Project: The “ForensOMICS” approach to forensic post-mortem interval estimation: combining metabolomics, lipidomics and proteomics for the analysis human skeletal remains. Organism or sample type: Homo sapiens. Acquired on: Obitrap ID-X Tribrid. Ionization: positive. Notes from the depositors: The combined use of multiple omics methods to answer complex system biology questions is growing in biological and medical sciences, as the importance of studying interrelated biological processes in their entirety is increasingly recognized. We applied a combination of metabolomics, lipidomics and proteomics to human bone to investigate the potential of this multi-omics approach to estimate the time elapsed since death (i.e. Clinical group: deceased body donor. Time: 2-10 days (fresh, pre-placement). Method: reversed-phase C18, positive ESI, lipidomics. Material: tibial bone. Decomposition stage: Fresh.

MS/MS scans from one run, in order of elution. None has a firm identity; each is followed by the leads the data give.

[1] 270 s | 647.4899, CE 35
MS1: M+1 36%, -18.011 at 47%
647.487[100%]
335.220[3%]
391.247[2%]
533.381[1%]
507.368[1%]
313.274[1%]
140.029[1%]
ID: Likely formula C37H68O7 ([M+Na]+, ion C37H68NaO7+). Class: Glycerolipids.
Peak formulas, by exact mass: 313.274 C19H37O3+ | 335.220 C18H32NaO4+ | 391.247 C21H36NaO5+ | 533.381 C30H54NaO6+ | 647.487 C37H68NaO7+ precursor

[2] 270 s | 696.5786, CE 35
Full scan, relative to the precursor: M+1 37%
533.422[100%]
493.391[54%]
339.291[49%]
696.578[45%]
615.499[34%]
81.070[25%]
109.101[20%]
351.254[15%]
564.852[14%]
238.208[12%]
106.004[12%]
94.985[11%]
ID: Ion formula probably C41H78NO7+. This scan alone may not settle the call.
Peak formulas, by exact mass: 81.070 C6H9+ | 109.101 C8H13+ | 339.291 C21H39O3+ | 351.254 C21H35O4+ | 493.391 C30H53O5+ | 615.499 C39H67O5+ loss of C2H11NO2 | 696.578 C41H78NO7+ precursor

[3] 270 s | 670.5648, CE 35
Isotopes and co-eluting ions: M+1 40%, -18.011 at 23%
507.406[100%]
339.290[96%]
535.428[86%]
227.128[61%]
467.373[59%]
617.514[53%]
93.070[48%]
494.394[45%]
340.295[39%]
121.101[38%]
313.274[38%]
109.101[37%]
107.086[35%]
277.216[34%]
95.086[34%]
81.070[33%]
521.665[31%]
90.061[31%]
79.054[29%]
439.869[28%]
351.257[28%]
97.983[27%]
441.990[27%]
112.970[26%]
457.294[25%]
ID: Ion formula probably C39H76NO7+.
Peak formulas, by exact mass: 79.054 C6H7+ | 81.070 C6H9+ | 93.070 C7H9+ | 95.086 C7H11+ | 107.086 C8H11+ | 109.101 C8H13+ | 227.128 C12H19O4+ | 277.216 C18H29O2+ | 313.274 C19H37O3+ | 339.290 C21H39O3+ | 351.257 C24H33NO+• | 467.373 C28H51O5+ | 617.514 C39H69O5+ loss of 2 H2O + NH3

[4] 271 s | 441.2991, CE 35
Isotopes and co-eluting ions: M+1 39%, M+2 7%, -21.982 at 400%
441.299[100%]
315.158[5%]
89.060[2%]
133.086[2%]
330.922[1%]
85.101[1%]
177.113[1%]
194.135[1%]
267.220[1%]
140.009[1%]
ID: Likely formula C26H42O4 ([M+Na]+, ion C26H42NaO4+). Class: Benzene and substituted derivatives.
Chance of each structure for C26H42O4 [M+Na]+: Diisononyl phthalate, CC(C)CCCCCCOC(=O)c1ccccc1C(=O)OCCCCCCC(C)C, p=0.30 | Bis(3,5,5-trimethylhexyl) phthalate, CC(CCOC(=O)c1ccccc1C(=O)OCCC(C)CC(C)(C)C)CC(C)(C)C, p=0.04 | bis(2,5-dimethylheptyl) benzene-1,2-dicarboxylate, CCC(C)CCC(C)COC(=O)c1ccccc1C(=O)OCC(C)CCC(C)CC, p=0.03 | Di(2-nonyl) phthalate, CCCCCCCC(C)OC(=O)c1ccccc1C(=O)OC(C)CCCCCCC, p=0.03 | bis(2-ethylheptyl) benzene-1,2-dicarboxylate, CCCCCC(CC)COC(=O)c1ccccc1C(=O)OCC(CC)CCCCC, p=0.03 | none of these, p=0.57
Peak formulas, by exact mass: 85.101 C6H13+ | 315.158 C17H24NaO4+ | 441.299 C26H42NaO4+ precursor

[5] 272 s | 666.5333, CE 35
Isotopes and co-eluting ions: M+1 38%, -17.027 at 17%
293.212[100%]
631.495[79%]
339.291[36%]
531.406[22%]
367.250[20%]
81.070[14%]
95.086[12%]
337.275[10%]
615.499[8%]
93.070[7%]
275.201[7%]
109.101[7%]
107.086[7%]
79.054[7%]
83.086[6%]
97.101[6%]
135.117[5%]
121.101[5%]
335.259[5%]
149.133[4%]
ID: Likely formula C39H68O7 ([M+NH4]+, ion C39H72NO7+).
Peak formulas, by exact mass: 79.054 C6H7+ | 81.070 C6H9+ | 83.086 C6H11+ | 93.070 C7H9+ | 95.086 C7H11+ | 97.101 C7H13+ | 107.086 C8H11+ | 109.101 C8H13+ | 149.133 C11H17+ | 275.201 C18H27O2+ | 293.212 C18H29O3+ | 335.259 C21H35O3+ | 337.275 C21H37O3+ | 339.291 C21H39O3+ | 367.250 C21H35O5+ | 631.495 C39H67O6+ loss of H2O + NH3

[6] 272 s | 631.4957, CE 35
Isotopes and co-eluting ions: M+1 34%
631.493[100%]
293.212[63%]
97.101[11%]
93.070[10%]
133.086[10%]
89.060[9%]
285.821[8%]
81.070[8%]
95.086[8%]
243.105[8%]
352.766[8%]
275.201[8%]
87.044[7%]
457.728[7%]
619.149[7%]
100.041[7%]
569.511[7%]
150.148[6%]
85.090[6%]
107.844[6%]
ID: Small ions: 133.086 C6H13O3+, 97.101 C7H13+, 95.086 C7H11+, 93.070 C7H9+, 89.060 C4H9O2+, 87.044 C4H7O2+, 81.070 C6H9+. Often a marker: 133.086 (polyethylene glycol unit); isomers are possible. Formula: undetermined. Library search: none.

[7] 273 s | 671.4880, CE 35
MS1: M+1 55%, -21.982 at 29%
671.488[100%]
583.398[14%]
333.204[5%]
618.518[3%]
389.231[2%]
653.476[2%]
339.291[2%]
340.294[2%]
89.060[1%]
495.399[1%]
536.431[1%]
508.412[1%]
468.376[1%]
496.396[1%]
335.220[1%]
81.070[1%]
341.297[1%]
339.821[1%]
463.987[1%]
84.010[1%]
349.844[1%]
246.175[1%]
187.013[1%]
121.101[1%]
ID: Ion formula probably C39H68NaO7+.
Peak formulas, by exact mass: 81.070 C6H9+ | 333.204 C18H30NaO4+ | 335.220 C18H32NaO4+ | 339.291 C21H39O3+ | 583.398 C34H56NaO6+ loss of C5H12O | 653.476 C39H66NaO6+ loss of H2O | 671.488 C39H68NaO7+ precursor

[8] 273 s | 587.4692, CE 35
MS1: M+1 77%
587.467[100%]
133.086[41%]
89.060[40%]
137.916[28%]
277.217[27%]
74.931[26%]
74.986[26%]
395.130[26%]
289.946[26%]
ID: Ion formula probably C37H63O5+.

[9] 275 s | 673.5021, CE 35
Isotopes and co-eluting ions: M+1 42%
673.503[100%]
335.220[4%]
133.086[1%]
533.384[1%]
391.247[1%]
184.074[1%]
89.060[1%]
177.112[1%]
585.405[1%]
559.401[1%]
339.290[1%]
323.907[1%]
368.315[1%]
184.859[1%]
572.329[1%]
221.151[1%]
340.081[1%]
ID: Ion formula probably C39H70NaO7+.
Peak formulas, by exact mass: 184.074 C9H12O4+• | 221.151 C12H22NaO2+ | 335.220 C18H32NaO4+ | 339.290 C21H39O3+ | 533.384 C32H53O6+ | 673.503 C39H70NaO7+ precursor

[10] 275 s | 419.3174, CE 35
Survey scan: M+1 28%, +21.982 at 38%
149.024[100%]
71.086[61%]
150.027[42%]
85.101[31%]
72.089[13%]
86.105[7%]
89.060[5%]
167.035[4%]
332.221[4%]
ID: Likely formula C26H42O4 ([M+H]+, ion C26H43O4+). Class: Benzene and substituted derivatives.
Chance of each structure for C26H42O4 [M+H]+: Diisononyl phthalate, CC(C)CCCCCCOC(=O)c1ccccc1C(=O)OCCCCCCC(C)C, p=0.30 | Bis(3,5,5-trimethylhexyl) phthalate, CC(CCOC(=O)c1ccccc1C(=O)OCCC(C)CC(C)(C)C)CC(C)(C)C, p=0.05 | bis(2,4-dimethylheptyl) benzene-1,2-dicarboxylate, CCCC(C)CC(C)COC(=O)c1ccccc1C(=O)OCC(C)CC(C)CCC, p=0.03 | none of these, p=0.62
Peak formulas, by exact mass: 71.086 C5H11+ | 85.101 C6H13+ | 149.024 C8H5O3+ | 167.035 C8H7O4+

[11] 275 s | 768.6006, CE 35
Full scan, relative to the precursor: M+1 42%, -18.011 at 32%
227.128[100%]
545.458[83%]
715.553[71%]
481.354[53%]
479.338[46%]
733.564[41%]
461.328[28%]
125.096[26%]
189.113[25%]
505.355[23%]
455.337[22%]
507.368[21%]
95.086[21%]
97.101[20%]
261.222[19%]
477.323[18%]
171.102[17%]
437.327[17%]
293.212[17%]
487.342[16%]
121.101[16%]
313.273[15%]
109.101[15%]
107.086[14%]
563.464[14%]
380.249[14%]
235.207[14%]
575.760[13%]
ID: Precursor loses H2O + NH3 to 733.564. Small ions: 171.102 C9H15O3+, 125.096 C8H13O+, 109.101 C8H13+, 107.086 C8H11+, 97.101 C7H13+, 95.086 C7H11+. Formula: undetermined. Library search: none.

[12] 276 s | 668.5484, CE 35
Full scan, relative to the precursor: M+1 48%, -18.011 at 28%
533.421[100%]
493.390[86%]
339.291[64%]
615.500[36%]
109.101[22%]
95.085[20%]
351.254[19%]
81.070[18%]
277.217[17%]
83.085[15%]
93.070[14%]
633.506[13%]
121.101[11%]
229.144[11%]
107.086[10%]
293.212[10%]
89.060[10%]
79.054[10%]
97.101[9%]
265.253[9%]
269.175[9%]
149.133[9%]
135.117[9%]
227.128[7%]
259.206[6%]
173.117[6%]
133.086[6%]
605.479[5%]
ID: Ion formula probably C39H74NO7+. This scan alone may not settle the call.
Peak formulas, by exact mass: 79.054 C6H7+ | 81.070 C6H9+ | 83.085 C6H11+ | 93.070 C7H9+ | 95.085 C7H11+ | 97.101 C7H13+ | 107.086 C8H11+ | 109.101 C8H13+ | 149.133 C11H17+ | 173.117 C9H17O3+ | 227.128 C12H19O4+ | 229.144 C12H21O4+ | 259.206 C18H27O+ | 265.253 C18H33O+ | 269.175 C15H25O4+ | 277.217 C18H29O2+ | 293.212 C18H29O3+ | 339.291 C21H39O3+ | 351.254 C21H35O4+ | 493.390 C30H53O5+ | 605.479 C37H65O6+ loss of C2H9NO | 615.500 C39H67O5+ loss of 2 H2O + NH3

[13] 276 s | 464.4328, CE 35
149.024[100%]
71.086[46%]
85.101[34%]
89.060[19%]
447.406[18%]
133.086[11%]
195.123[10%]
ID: The ion is C26H58NO5+. Class: Organooxygen compounds. This scan alone may not settle the call. The spectrum may be mixed.
Peak formulas, by exact mass: 71.086 C5H11+ | 85.101 C6H13+ | 195.123 C8H19O5+ | 447.406 C26H55O5+ loss of NH3

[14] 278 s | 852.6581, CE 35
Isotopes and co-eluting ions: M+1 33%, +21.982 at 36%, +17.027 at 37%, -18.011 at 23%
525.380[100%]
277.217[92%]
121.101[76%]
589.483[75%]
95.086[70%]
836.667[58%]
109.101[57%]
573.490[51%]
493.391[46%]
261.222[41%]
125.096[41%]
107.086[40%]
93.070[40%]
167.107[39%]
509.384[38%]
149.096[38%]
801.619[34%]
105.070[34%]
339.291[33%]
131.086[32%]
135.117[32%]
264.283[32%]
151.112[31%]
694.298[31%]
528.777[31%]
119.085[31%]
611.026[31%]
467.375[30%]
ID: Small ions: 151.112 C10H15O+, 149.096 C10H13O+, 131.086 C10H11+, 125.096 C8H13O+, 119.085 C9H11+, 109.101 C8H13+, 107.086 C8H11+, 105.070 C8H9+, 95.086 C7H11+, 93.070 C7H9+. Formula: undetermined. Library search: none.

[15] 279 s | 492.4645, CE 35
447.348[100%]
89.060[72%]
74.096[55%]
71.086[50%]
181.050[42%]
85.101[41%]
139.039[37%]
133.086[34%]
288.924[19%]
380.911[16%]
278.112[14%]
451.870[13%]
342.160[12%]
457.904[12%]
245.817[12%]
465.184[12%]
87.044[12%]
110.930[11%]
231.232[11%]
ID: Ion formula probably C28H62NO5+. The spectrum may be mixed.

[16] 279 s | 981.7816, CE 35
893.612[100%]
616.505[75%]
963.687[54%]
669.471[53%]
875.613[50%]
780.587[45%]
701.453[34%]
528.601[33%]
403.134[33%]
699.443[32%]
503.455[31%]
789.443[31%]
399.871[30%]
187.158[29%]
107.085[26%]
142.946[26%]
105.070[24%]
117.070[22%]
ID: Small ions: 117.070 C9H9+, 107.085 C8H11+, 105.070 C8H9+. Formula: undetermined. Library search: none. The spectrum may be mixed.

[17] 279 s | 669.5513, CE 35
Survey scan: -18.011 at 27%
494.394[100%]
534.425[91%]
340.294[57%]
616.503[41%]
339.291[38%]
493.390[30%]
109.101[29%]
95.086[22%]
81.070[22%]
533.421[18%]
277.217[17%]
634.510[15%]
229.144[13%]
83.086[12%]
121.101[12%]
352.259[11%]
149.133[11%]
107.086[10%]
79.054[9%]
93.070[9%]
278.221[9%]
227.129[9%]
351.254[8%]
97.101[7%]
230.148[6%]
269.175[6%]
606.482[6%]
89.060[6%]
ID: Ion formula probably C39H74NO7+. The selected precursor is its M+1 isotope peak.

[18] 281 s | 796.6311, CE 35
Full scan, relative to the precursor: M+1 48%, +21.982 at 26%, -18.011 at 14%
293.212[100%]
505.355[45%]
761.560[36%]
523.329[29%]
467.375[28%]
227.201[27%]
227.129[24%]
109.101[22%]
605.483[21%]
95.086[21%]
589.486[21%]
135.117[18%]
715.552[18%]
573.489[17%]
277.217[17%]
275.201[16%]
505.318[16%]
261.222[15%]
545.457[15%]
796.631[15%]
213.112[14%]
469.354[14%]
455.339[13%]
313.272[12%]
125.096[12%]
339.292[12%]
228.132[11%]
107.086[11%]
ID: Small ions: 125.096 C8H13O+, 109.101 C8H13+, 107.086 C8H11+, 95.086 C7H11+. Formula: undetermined. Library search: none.

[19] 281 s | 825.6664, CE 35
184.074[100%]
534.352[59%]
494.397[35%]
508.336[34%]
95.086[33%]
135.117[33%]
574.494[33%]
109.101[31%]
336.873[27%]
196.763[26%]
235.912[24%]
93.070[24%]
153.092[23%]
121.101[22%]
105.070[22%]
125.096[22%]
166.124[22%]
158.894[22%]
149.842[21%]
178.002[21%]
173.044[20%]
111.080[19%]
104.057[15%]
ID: Small ions: 153.092 C9H13O2+, 125.096 C8H13O+, 111.080 C7H11O+, 109.101 C8H13+, 105.070 C8H9+, 95.086 C7H11+, 93.070 C7H9+. Formula: undetermined. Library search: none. The spectrum may be mixed.
